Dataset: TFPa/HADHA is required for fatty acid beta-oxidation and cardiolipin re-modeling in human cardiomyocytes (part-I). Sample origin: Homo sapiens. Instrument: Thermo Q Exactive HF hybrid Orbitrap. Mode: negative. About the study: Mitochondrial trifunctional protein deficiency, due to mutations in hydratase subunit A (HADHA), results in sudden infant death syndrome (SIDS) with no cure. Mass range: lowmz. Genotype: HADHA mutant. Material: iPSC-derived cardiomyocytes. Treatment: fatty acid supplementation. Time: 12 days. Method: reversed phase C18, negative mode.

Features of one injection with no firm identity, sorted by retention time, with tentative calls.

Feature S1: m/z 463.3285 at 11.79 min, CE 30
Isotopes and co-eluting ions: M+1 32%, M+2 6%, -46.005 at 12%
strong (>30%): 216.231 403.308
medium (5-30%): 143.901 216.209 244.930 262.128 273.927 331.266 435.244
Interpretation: Tentative composition C24H47O8-.

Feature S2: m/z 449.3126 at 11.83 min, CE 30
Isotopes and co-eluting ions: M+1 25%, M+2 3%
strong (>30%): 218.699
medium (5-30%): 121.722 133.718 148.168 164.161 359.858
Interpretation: Tentative composition C23H45O8-. A better scan would help confirm this. Some main peaks are unassigned, so the spectrum may be mixed.

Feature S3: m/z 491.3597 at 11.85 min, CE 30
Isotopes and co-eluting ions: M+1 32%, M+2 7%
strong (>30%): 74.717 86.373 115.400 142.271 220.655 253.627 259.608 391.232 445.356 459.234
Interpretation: Tentative composition C26H51O8-. Some main peaks are unassigned, so the spectrum may be mixed.

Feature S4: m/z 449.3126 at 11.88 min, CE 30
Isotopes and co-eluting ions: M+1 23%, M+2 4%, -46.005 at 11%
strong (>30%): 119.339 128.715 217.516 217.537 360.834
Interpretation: Tentative composition C23H45O8-. A better scan would help confirm this. Some main peaks are unassigned, so the spectrum may be mixed.

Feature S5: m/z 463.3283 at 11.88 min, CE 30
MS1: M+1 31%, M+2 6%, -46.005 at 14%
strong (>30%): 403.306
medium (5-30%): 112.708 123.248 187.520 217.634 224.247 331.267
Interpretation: Composition C24H47O8-; not identified further. Class: Fatty Acyls.

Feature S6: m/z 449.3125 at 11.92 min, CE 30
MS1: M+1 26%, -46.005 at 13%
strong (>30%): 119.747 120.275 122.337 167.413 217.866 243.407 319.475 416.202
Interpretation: Tentative composition C23H45O8-. A better scan would help confirm this. Some main peaks are unassigned, so the spectrum may be mixed.

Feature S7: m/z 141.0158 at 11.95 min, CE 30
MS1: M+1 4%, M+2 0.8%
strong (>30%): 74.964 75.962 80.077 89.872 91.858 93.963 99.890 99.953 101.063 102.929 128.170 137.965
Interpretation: Reads as inorganic or metal-containing ion.

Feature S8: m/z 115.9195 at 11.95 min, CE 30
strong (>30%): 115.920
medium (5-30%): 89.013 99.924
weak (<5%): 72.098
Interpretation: Reads as inorganic or metal-containing ion. A better scan would help confirm this.

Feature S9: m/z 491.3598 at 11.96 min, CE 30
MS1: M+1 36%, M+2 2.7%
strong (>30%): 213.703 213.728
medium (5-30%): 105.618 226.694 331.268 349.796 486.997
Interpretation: Tentative composition C26H51O8-. A better scan would help confirm this. Some main peaks are unassigned, so the spectrum may be mixed.

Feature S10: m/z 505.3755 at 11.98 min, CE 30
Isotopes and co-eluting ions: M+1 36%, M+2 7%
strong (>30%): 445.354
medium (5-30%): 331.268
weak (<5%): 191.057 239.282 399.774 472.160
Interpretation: Composition C27H53O8-; not identified further. A better scan would help confirm this.

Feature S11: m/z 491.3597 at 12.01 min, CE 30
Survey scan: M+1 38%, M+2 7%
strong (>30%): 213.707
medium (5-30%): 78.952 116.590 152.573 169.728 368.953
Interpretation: Tentative composition C26H51O8-. A better scan would help confirm this. Some main peaks are unassigned, so the spectrum may be mixed.

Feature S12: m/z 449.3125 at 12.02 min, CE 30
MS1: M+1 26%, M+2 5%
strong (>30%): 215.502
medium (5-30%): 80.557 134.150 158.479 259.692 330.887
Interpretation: Tentative composition C23H45O8-. A better scan would help confirm this. Some main peaks are unassigned, so the spectrum may be mixed.

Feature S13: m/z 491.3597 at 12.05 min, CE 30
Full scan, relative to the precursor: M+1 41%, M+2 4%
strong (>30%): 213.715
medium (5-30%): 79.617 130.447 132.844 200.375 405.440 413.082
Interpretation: Tentative composition C26H51O8-. A better scan would help confirm this. Some main peaks are unassigned, so the spectrum may be mixed.

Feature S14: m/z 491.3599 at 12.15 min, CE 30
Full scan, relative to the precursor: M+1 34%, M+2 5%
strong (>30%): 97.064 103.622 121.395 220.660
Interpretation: Tentative composition C26H51O8-. A better scan would help confirm this. Some main peaks are unassigned, so the spectrum may be mixed.

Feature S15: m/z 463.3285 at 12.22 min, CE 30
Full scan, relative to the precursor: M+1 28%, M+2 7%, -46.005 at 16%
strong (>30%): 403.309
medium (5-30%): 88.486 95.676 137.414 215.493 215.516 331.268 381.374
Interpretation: Tentative composition C24H47O8-. A better scan would help confirm this.
